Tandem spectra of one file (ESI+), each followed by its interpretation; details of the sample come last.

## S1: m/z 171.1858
[55.0548:10]|[72.0811:92] C4H10N+ (C6H13N lost)|[78.9974:16]|[84.0446:33]|[86.0965:53] C5H12N+ (C5H11N lost)|[97.0078:45]|[100.1122:999] C6H14N+ (C4H9N lost)|[113.1074:153] C6H13N2+ (C4H10 lost)|[114.1275:10]|[120.0237:32]
[128.1433:32]|[130.0080:75]|[130.0499:49]|[141.1386:21]|[142.1466:612]|[148.0186:62]|[171.1857:170] precursor
Call: C10H23N2+; most likely C10H22N2 as [M+H]+. No structure assigned. Eluted at 9.7 min.
Ranked candidates for C10H22N2 [M+H]+: 17% N,N,N',N'-tetraethylethene-1,2-diamine, CCN(C=CN(CC)CC)CC | 83% none of these

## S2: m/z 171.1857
[72.0811:106] C4H10N+ (C6H13N lost)|[78.9971:19]|[84.0445:33]|[86.0966:49] C5H12N+ (C5H11N lost)|[89.0709:12]|[97.0076:66]|[100.1121:999] C6H14N+ (C4H9N lost)|[113.1074:150] C6H13N2+ (C4H10 lost)|[120.0236:35]|[128.1435:24]
[130.0080:106]|[130.0499:50]|[141.1388:16]|[142.1465:539]|[148.0186:67]|[171.1857:146] precursor
Call: C10H23N2+; most likely C10H22N2 as [M+H]+. No structure assigned. Eluted at 8.2 min.

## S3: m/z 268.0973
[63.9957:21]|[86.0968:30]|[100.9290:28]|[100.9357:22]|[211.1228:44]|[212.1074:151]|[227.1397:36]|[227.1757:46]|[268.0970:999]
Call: [M+H-H2O]+ of C16H15NO4; a weak lead is Coumarin 343, O=C(O)c1cc2cc3c4c(c2oc1=O)CCCN4CCC3 or something close to it. Eluted at 9.4 min.

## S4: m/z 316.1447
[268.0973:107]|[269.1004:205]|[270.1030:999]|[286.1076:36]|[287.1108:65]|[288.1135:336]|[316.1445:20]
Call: Losses from the precursor: C2H4 to 288.1135, C2H6O to 270.1030. Tentative formulas, best first: C20H18N3O+ (score 0.73, explains 56%). Top candidate: [M+H]+ of C20H17N3O. If C20H18N3O+: main product ions: 288.1135 C18H14N3O+, 270.1030 C18H12N3+. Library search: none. Eluted at 10.1 min.

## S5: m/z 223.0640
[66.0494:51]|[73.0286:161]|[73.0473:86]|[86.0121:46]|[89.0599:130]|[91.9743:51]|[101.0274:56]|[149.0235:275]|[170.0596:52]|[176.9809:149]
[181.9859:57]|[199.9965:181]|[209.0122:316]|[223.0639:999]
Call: No confident formula. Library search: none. Eluted at 8.4 min.

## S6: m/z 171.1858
[72.0448:10]|[72.0811:109] C4H10N+ (C6H13N lost)|[78.9972:22]|[84.0447:36]|[86.0966:55] C5H12N+ (C5H11N lost)|[97.0078:66]|[100.1122:999] C6H14N+ (C4H9N lost)|[113.1074:137] C6H13N2+ (C4H10 lost)|[120.0237:36]|[128.1436:36]
[130.0081:116]|[130.0501:46]|[141.1385:19]|[142.1466:566]|[148.0186:87]|[171.1857:157] precursor
Call: C10H23N2+; most likely C10H22N2 as [M+H]+. No structure assigned. Eluted at 7.8 min.

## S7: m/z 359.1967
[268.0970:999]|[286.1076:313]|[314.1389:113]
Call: Best ion formula, uncertain: C20H27N2O4+. Some main peaks are unassigned, so the spectrum may be mixed. Eluted at 10.1 min.

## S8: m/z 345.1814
[268.0970:999] C16H14NO3+ (C3H11NO lost)|[286.1076:294] C16H16NO4+ (C3H9N lost)|[299.1104:30]|[300.1237:104] C17H18NO4+ (C2H7N lost)
Call: Best ion formula, uncertain: C19H25N2O4+. Eluted at 9.2 min.
Ranked candidates for C19H21NO4 [M+NH4]+: 12% CCCOC(=O)c1cccc(N2C(=O)C3C4CCC(C4)C3C2=O)c1 | 8% CC(C)OC(=O)c1cccc(N2C(=O)C3C4CCC(C4)C3C2=O)c1 | 4% CC(C)OC(=O)c1cc2cc3c4c(c2oc1=O)CCCN4CCC3 | 76% none of these

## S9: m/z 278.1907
[55.9348:34]|[58.0657:35] C3H8N+|[84.0809:64] C5H10N+|[91.0543:265] C7H7+|[105.0701:200] C8H9+|[117.0699:205] C9H9+|[155.0855:56] C12H11+|[183.9118:67]|[191.0856:72] C15H11+ (C5H13N lost)|[195.9131:34]
[201.9211:33]|[205.1014:38] C16H13+ (C4H11N lost)|[213.9230:373]|[218.1094:41] C17H14+•|[231.9330:56]|[233.1326:325] C18H17+ (C2H7N lost)|[236.9388:76]|[278.1907:999] precursor
Call: The ion is C20H24N+. Likely class: Dibenzocycloheptenes. Eluted at 8.2 min.

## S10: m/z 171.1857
[55.0548:13]|[72.0811:113] C4H10N+ (C6H13N lost)|[78.9973:21]|[84.0443:30]|[86.0966:56] C5H12N+ (C5H11N lost)|[97.0077:55]|[100.1121:999] C6H14N+ (C4H9N lost)|[113.1074:157] C6H13N2+ (C4H10 lost)|[120.0237:35]|[128.1434:26]
[130.0080:102]|[130.0498:45]|[141.1391:20]|[142.1466:633]|[148.0185:65]|[171.1857:170] precursor
Call: C10H23N2+; most likely C10H22N2 as [M+H]+. No structure assigned. Eluted at 8.9 min.
Ranked candidates for C10H22N2 [M+H]+: 17% N,N,N',N'-tetraethylethene-1,2-diamine, CCN(C=CN(CC)CC)CC | 83% none of these

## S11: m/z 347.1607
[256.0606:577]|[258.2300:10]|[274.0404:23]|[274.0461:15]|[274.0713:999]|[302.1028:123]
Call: Losses from the precursor: C2H7N to 302.1028. Tentative formulas, best first: C18H23N2O5+ (score 0.25, explains 54%). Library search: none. Eluted at 8.6 min.

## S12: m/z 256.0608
[167.0862:153]|[172.0760:174] C11H10NO+ (C3O3 lost)|[196.1418:67]|[196.9020:47]|[200.0705:135] C12H10NO2+ (C2O2 lost)|[256.0605:999] precursor
Call: The ion is C14H10NO4+. A better scan would help confirm this. Eluted at 8.7 min.
Ranked candidates for C14H9NO4 [M+H]+: 7% 4-(3,5-dihydroxyphenyl)-1H-indole-2,3-dione, O=C1Nc2cccc(-c3cc(O)cc(O)c3)c2C1=O | 4% 5,7-dihydroxy-3-pyridin-3-ylchromen-2-one, O=c1oc2cc(O)cc(O)c2cc1-c1cccnc1 | 89% none of these

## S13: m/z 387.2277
[74.0967:999] C4H12N+|[268.0970:848]|[286.1075:278] C16H16NO4+|[314.1388:151] C18H20NO4+ (C4H11N lost)
Call: C22H31N2O4+; most likely C22H30N2O4 as [M+H]+. No structure assigned. Eluted at 10.1 min.

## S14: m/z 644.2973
[268.0970:999] C16H14NO3+|[286.1075:239] C16H16NO4+|[314.1388:259] C18H20NO4+
Call: Best ion formula, uncertain: C36H42N3O8+. Another ion of the same compound would help confirm this. Eluted at 10.0 min.

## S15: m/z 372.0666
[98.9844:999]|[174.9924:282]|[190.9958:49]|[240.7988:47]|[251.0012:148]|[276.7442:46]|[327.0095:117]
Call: Losses from the precursor: C2H7N to 327.0095. Tentative formulas, best first: C9H20NNaO11P+ (score 0.21, explains 85%). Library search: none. Eluted at 9.8 min.

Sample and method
Instrument: Q Exactive
Preparation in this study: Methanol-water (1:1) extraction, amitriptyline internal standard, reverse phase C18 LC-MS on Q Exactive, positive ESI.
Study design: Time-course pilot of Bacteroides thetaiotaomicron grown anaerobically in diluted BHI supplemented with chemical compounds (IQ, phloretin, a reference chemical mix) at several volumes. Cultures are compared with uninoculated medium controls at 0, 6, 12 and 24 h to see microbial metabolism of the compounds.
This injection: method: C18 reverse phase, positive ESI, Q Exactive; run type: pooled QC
Title: Bacteroides thetaiotaomicron
Repository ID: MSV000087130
